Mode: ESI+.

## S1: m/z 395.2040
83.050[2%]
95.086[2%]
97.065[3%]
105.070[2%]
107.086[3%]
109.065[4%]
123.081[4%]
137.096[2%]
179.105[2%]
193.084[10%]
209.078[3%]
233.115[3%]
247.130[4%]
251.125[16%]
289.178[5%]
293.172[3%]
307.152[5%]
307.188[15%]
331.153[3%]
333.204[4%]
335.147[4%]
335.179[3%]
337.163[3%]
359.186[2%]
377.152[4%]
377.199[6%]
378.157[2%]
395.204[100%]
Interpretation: Ion C19H32NaO7+, likely [M+Na]+ of C19H32O7; structure open. Another ion of the same compound would help confirm this. Confidence 0.88. RT 343 s.
Peak formulas, by exact mass: m/z 83.050 C5H7O+; m/z 95.086 C7H11+; m/z 97.065 C6H9O+; m/z 105.070 C8H9+; m/z 107.086 C8H11+; m/z 109.065 C7H9O+; m/z 179.105 C9H16NaO2+; m/z 193.084 C9H14NaO3+; m/z 209.078 C9H14NaO4+; m/z 233.115 C12H18NaO3+; m/z 247.130 C13H20NaO3+; m/z 251.125 C12H20NaO4+; m/z 289.178 C16H26NaO3+; m/z 293.172 C15H26NaO4+; m/z 307.152 C15H24NaO5+ (loss of C4H8O2); m/z 307.188 C16H28NaO4+ (loss of C3H4O3); m/z 333.204 C18H30NaO4+ (loss of CH2O3); m/z 335.147 C16H24NaO6+ (loss of C3H8O); m/z 337.163 C16H26NaO6+ (loss of C3H6O); m/z 395.204 precursor

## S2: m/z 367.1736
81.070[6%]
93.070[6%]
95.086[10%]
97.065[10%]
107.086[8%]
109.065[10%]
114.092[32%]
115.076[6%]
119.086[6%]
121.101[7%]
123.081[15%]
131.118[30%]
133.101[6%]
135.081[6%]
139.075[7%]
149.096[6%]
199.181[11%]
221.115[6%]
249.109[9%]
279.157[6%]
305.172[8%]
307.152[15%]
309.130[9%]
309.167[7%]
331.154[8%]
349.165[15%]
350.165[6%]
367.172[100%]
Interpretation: Mass differences fit 2 H2O to 331.154, C6H10O4 to 221.115. Low-mass fragments fit 149.096 C10H13O+, 135.081 C9H11O+, 131.118 C6H15N2O+, 119.086 C9H11+, 115.076 C6H11O2+, 114.092 C6H12NO+, 109.065 C7H9O+, 107.086 C8H11+, 97.065 C6H9O+, 95.086 C7H11+, 93.070 C7H9+, 81.070 C6H9+. Ranked ion formulas (unconfirmed): C18H24N4NaO3+ 0.08. RT 345 s.

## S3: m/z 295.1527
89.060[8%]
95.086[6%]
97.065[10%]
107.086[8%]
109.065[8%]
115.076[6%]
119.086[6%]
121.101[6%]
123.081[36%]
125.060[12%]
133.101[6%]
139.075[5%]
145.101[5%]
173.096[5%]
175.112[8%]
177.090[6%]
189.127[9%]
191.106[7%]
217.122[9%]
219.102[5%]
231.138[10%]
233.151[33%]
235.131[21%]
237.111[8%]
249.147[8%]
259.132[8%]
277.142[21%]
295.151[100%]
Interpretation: Mass differences fit H2O to 277.142, 2 H2O to 259.132, CH2O2 to 249.147, CH2O2 + H2O to 231.138. Low-mass fragments fit 173.096 C12H13O+, 145.101 C11H13+, 133.101 C10H13+, 125.060 C7H9O2+, 119.086 C9H11+, 115.076 C6H11O2+, 109.065 C7H9O+, 107.086 C8H11+, 97.065 C6H9O+, 95.086 C7H11+, 89.060 C4H9O2+. Commonly read as 89.060 (polyethylene glycol unit), though other structures fit. RT 347 s.

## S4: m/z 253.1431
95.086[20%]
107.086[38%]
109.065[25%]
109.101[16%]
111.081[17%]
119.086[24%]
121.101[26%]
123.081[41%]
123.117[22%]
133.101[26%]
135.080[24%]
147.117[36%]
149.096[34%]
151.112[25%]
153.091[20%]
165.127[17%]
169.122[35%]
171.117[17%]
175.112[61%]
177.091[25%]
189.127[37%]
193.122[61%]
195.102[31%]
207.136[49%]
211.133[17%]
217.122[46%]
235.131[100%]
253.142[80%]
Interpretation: Mass differences fit 2 H2O to 217.122, C2H4O2 to 193.122, CH2O2 + H2O to 189.127, C6H10O4 to 107.086. Low-mass fragments fit 169.122 C10H17O2+, 165.127 C11H17O+, 151.112 C10H15O+, 149.096 C10H13O+, 147.117 C11H15+, 135.080 C9H11O+, 133.101 C10H13+, 123.117 C9H15+, 119.086 C9H11+, 111.081 C7H11O+, 109.101 C8H13+, 109.065 C7H9O+, 107.086 C8H11+, 95.086 C7H11+. RT 350 s.

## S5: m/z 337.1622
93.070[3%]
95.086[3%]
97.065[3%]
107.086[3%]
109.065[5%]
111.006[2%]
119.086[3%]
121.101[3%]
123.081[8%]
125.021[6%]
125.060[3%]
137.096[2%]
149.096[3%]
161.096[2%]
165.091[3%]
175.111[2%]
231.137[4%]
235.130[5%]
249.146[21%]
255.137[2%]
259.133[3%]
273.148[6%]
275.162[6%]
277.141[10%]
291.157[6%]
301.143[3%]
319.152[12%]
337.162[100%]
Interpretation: Ion C16H26NaO6+, likely [M+Na]+ of C16H26O6; structure open. Another ion of the same compound would help confirm this. Confidence 0.79. RT 351 s.
Peak formulas, by exact mass: m/z 93.070 C7H9+; m/z 95.086 C7H11+; m/z 97.065 C6H9O+; m/z 107.086 C8H11+; m/z 109.065 C7H9O+; m/z 111.006 C3H4NaO3+; m/z 119.086 C9H11+; m/z 125.021 C4H6NaO3+; m/z 125.060 C7H9O2+; m/z 149.096 C10H13O+; m/z 161.096 C11H13O+; m/z 165.091 C10H13O2+; m/z 175.111 C12H15O+; m/z 235.130 C12H20NaO3+; m/z 249.146 C13H22NaO3+ (loss of C3H4O3); m/z 259.133 C16H19O3+ (loss of H7NaO3); m/z 273.148 C15H22NaO3+ (loss of CH2O2 + H2O); m/z 275.162 C15H24NaO3+ (loss of CH2O3); m/z 277.141 C14H22NaO4+ (loss of C2H4O2); m/z 291.157 C15H24NaO4+ (loss of CH2O2); m/z 319.152 C16H24NaO5+ (loss of H2O); m/z 337.162 precursor

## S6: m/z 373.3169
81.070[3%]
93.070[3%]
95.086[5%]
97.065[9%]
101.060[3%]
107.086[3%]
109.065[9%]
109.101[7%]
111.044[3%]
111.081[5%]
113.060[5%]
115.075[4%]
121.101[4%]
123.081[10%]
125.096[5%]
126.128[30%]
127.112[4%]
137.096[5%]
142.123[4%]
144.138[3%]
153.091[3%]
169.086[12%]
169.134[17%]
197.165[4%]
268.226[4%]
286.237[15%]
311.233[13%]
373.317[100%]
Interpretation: Low-mass fragments fit 169.134 C9H17N2O+, 144.138 C8H18NO+, 142.123 C8H16NO+, 127.112 C8H15O+, 126.128 C8H16N+, 125.096 C8H13O+, 115.075 C6H11O2+, 113.060 C6H9O2+, 111.081 C7H11O+, 111.044 C6H7O2+, 109.101 C8H13+, 109.065 C7H9O+, 107.086 C8H11+, 97.065 C6H9O+, 95.086 C7H11+, 93.070 C7H9+, 81.070 C6H9+. Ranked ion formulas (unconfirmed): C19H41N4O3+ 0.34. RT 351 s.

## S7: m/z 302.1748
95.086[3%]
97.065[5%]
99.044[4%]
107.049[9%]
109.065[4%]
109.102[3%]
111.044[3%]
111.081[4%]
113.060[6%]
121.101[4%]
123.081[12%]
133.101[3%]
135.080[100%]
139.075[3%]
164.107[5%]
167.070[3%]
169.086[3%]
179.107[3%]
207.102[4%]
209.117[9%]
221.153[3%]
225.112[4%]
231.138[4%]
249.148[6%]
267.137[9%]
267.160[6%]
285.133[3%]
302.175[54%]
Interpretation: Ion C18H24NO3+, likely [M+NH4]+ of C18H20O3; structure open. Confidence 0.85. RT 352 s.
Peak formulas, by exact mass: m/z 97.065 C6H9O+; m/z 99.044 C5H7O2+; m/z 107.049 C7H7O+; m/z 113.060 C6H9O2+; m/z 135.080 C9H11O+; m/z 164.107 C10H14NO+; m/z 209.117 C12H17O3+ (loss of C6H7N); m/z 249.148 C15H21O3+ (loss of C3H3N); m/z 302.175 precursor

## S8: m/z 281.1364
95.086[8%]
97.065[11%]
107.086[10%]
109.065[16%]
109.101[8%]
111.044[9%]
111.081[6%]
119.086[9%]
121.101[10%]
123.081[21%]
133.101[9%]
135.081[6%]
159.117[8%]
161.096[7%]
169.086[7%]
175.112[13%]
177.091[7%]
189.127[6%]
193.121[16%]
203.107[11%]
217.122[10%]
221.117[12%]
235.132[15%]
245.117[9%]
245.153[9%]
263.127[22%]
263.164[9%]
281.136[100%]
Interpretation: Ion C13H22NaO5+, likely [M+Na]+ of C13H22O5; structure open. Another ion of the same compound would help confirm this. Confidence 0.74. RT 354 s.
Peak formulas, by exact mass: m/z 95.086 C7H11+; m/z 97.065 C6H9O+; m/z 107.086 C8H11+; m/z 109.065 C7H9O+; m/z 109.101 C8H13+; m/z 111.044 C6H7O2+; m/z 111.081 C7H11O+; m/z 119.086 C9H11+; m/z 133.101 C10H13+; m/z 135.081 C9H11O+; m/z 159.117 C12H15+; m/z 161.096 C11H13O+; m/z 169.086 C9H13O3+; m/z 175.112 C12H15O+; m/z 177.091 C11H13O2+; m/z 189.127 C13H17O+ (loss of H5NaO4); m/z 193.121 C10H18NaO2+ (loss of C3H4O3); m/z 203.107 C13H15O2+ (loss of H7NaO3); m/z 221.117 C13H17O3+ (loss of H5NaO2); m/z 281.136 precursor

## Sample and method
Source given for the study: environmental samples
MS platform: Q Exactive
Preparation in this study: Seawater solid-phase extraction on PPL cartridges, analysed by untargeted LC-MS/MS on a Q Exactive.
Extract: PPL solid-phase extraction
Material: coastal sea water DOM
Dataset: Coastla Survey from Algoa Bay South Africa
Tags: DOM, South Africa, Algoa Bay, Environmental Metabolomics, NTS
